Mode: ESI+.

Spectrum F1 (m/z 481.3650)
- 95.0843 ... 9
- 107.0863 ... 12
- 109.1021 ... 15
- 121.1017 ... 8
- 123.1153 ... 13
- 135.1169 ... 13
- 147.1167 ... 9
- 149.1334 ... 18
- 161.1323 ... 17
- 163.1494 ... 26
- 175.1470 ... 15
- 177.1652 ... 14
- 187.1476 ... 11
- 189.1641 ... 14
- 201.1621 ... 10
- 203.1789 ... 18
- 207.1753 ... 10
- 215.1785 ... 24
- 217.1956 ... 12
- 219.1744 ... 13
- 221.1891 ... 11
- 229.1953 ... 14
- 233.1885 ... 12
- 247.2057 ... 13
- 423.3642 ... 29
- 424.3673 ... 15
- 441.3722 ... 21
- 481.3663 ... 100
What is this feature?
Ion C30H50NaO3+, likely [M+Na]+ of C30H50O3; structure open. Estimated probability 0.86. RT 7.5 min.
Peak assignments: 107.0863 = C8H11+; 109.1021 = C8H13+; 121.1017 = C9H13+; 135.1169 = C10H15+; 147.1167 = C11H15+; 149.1334 = C11H17+; 161.1323 = C12H17+; 187.1476 = C14H19+; 189.1641 = C14H21+; 203.1789 = C15H23+; 207.1753 = C14H23O+; 217.1956 = C16H25+; 219.1744 = C15H23O+; 229.1953 = C17H25+; 233.1885 = C14H26NaO+; 247.2057 = C17H27O+; 424.3673 = C28H49NaO+•; 481.3663 = C30H50NaO3+ precursor

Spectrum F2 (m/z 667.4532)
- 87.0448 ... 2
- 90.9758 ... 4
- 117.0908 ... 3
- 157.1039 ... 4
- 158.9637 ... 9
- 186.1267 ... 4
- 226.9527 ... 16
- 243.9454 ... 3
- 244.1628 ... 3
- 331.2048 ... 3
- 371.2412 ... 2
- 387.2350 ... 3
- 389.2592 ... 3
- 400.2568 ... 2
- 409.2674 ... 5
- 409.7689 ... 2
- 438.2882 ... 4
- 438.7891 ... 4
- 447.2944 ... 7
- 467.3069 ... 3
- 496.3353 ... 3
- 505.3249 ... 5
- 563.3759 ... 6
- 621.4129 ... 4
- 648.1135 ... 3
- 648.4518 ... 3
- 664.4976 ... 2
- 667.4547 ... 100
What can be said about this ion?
Mass differences fit C2H6O to 621.4129. Fragments with one fitting formula: 117.0908 C6H13O2+. RT 11.4 min.

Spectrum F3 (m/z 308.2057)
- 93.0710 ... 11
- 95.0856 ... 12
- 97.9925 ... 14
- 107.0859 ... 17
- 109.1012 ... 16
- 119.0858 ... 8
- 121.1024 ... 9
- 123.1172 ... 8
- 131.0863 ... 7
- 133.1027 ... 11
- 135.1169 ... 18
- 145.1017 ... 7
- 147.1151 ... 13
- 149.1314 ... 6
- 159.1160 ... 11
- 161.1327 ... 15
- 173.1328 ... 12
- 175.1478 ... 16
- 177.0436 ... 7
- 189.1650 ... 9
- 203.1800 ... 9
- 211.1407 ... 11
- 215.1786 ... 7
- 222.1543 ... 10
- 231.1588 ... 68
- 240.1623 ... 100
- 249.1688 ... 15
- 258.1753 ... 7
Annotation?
Fragments with one fitting formula: 173.1328 C13H17+, 161.1327 C12H17+, 145.1017 C11H13+, 135.1169 C10H15+, 123.1172 C9H15+, 119.0858 C9H11+, 109.1012 C8H13+, 107.0859 C8H11+, 95.0856 C7H11+. RT 7.5 min.

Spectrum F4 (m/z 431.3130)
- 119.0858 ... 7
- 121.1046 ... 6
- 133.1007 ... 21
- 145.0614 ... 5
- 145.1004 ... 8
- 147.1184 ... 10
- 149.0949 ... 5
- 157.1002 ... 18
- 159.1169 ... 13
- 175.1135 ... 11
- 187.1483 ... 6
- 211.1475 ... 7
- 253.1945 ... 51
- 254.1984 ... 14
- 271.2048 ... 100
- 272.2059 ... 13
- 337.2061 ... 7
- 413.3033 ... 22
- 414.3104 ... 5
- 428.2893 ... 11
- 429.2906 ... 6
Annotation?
Mass differences fit H2O to 413.3033. Fragments with one fitting formula: 159.1169 C12H15+, 145.0614 C5H9N2O3+, 119.0858 C9H11+. RT 7.0 min.

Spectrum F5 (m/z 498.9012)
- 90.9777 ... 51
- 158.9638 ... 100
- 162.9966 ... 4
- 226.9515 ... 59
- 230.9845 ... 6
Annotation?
Reads as salt cluster ion (C7H3O10F6Na6+). Estimated probability 0.96. RT 11.3 min.

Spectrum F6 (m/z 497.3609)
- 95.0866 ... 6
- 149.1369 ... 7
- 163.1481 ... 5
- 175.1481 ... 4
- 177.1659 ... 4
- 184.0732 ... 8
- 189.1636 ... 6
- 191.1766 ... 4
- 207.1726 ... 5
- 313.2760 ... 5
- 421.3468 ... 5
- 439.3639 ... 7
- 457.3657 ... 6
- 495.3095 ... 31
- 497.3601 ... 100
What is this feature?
Best ion formula, uncertain: C32H49O4+. A better scan would help confirm this. RT 6.7 min.

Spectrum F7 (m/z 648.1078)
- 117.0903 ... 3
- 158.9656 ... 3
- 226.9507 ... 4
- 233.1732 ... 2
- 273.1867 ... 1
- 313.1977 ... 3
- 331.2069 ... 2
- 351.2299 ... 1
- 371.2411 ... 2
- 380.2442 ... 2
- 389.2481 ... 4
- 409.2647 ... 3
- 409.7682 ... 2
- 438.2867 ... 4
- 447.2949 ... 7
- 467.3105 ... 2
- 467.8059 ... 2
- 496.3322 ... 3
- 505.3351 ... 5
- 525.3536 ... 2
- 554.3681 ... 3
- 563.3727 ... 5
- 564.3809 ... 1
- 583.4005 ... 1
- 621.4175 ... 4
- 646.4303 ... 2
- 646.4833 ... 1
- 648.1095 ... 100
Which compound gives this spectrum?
Likely inorganic or metal-containing ion. A better scan would help confirm this. Estimated probability 0.77. RT 11.2 min.

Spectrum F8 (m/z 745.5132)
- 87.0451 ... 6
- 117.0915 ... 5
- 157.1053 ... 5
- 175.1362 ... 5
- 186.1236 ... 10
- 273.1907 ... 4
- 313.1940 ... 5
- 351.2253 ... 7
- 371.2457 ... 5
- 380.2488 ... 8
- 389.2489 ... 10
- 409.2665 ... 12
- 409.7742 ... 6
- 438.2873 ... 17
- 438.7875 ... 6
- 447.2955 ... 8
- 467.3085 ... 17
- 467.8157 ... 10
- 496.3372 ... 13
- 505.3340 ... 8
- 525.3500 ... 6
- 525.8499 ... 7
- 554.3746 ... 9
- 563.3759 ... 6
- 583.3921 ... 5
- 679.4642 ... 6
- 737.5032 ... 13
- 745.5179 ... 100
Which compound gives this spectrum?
Fragments with one fitting formula: 117.0915 C6H13O2+. RT 10.8 min.

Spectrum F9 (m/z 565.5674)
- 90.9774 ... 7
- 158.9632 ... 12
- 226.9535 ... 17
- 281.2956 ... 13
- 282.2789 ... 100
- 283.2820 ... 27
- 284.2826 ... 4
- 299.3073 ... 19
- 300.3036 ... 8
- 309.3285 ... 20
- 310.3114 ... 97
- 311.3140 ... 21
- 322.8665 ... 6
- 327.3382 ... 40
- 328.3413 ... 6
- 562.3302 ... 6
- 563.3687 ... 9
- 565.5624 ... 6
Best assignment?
[M+H]+ of C36H72N2O2; probably N-[2-(hexadecanoylamino)ethyl]octadecanamide, CCCCCCCCCCCCCCCCCC(=O)NCCNC(=O)CCCCCCCCCCCCCCC or a near isomer. Estimated probability 0.72. RT 10.2 min.
Peak assignments: 281.2956 = C18H37N2+; 282.2789 = C18H36NO+; 310.3114 = C20H40NO+; 327.3382 = C20H43N2O+; 565.5624 = C36H73N2O2+ precursor
Structure candidates for C36H72N2O2 [M+H]+, most likely first: 0.72 N-[2-(hexadecanoylamino)ethyl]octadecanamide, CCCCCCCCCCCCCCCCCC(=O)NCCNC(=O)CCCCCCCCCCCCCCC; 0.28 not listed

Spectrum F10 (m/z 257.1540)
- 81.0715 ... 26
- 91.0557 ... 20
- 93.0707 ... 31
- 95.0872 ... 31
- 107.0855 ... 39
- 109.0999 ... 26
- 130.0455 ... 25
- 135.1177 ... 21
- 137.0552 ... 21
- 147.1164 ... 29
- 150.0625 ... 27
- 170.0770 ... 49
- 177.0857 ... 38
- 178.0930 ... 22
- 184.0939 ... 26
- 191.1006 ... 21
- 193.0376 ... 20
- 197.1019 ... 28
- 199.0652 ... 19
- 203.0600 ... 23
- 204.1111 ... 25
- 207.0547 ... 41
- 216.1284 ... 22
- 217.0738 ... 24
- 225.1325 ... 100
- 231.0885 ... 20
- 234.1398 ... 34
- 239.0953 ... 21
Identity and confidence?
Fragments with one fitting formula: 147.1164 C11H15+, 107.0855 C8H11+. RT 6.4 min.

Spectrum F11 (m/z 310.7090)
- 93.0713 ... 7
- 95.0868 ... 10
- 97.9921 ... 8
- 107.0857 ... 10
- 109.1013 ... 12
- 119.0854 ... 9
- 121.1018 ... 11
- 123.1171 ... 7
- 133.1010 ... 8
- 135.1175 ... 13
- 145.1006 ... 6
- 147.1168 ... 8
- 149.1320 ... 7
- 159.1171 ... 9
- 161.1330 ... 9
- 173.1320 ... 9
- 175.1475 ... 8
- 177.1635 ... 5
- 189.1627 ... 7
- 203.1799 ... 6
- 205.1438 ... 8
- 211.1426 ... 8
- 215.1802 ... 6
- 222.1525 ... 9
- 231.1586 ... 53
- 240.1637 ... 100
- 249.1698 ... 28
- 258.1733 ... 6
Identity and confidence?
Fragments with one fitting formula: 109.1013 C8H13+, 107.0857 C8H11+. RT 7.5 min.

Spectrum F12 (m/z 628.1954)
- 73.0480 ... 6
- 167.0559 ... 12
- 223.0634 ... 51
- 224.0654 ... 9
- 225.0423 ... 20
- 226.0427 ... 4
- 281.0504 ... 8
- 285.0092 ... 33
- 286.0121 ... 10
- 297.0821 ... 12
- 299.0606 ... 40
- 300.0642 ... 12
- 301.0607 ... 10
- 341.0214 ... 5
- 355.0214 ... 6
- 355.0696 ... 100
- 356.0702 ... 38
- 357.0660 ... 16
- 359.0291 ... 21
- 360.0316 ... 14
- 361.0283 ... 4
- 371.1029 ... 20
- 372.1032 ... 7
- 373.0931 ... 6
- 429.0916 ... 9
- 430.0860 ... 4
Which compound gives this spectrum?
Likely siloxane background ion. Estimated probability 0.95. RT 9.1 min.

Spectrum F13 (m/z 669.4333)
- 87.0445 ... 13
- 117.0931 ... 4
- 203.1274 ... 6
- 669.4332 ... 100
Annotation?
Best ion formula, uncertain: C40H61O8+. A better scan would help confirm this. Estimated probability 0.81. RT 9.4 min.
Peak assignments: 87.0445 = C4H7O2+; 203.1274 = C10H19O4+; 669.4332 = C40H61O8+ precursor
Structure candidates for C40H60O8 [M+H]+, most likely first: 0.08 C=C(C)C(=O)OC(COCC(CC)CCCC)COc1ccc2c(OCC(COCC(CC)CCCC)OC(=O)C(=C)C)cccc2c1; 0.06 C=C(C)C(=O)OC(COCC(CC)CCCC)COc1ccc2cc(OCC(COCC(CC)CCCC)OC(=O)C(=C)C)ccc2c1; 0.05 C=C(C)C(=O)OC(COCC(CC)CCCC)COc1ccc2ccc(OCC(COCC(CC)CCCC)OC(=O)C(=C)C)cc2c1; 0.03 C=C(C)C(=O)OC(COCC(CC)CCCC)COc1cccc2c(OCC(COCC(CC)CCCC)OC(=O)C(=C)C)cccc12; 0.03 C=C(C)C(=O)OC(COCC(CC)CCCC)COc1ccc(OCC(COCC(CC)CCCC)OC(=O)C(=C)C)c2ccccc12; 0.75 not listed

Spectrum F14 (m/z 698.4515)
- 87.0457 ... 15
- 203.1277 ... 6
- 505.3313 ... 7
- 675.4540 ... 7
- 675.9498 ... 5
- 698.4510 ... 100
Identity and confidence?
Likely siloxane background ion. A better scan would help confirm this. Estimated probability 0.93. RT 9.5 min.

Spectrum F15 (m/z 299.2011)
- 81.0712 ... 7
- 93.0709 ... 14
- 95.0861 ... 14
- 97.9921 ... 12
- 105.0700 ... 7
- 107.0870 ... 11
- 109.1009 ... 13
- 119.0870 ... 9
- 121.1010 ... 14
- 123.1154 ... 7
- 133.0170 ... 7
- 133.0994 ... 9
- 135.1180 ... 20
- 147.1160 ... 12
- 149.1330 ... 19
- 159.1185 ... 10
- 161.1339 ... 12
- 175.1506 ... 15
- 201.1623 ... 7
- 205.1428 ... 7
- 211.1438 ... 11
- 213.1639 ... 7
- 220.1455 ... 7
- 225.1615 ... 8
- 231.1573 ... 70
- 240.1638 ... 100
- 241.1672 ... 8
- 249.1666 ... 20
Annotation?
Fragments with one fitting formula: 149.1330 C11H17+, 121.1010 C9H13+, 109.1009 C8H13+, 105.0700 C8H9+, 95.0861 C7H11+. RT 7.5 min.

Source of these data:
Sample origin: Mus musculus
Acquired on: maXis
Preparation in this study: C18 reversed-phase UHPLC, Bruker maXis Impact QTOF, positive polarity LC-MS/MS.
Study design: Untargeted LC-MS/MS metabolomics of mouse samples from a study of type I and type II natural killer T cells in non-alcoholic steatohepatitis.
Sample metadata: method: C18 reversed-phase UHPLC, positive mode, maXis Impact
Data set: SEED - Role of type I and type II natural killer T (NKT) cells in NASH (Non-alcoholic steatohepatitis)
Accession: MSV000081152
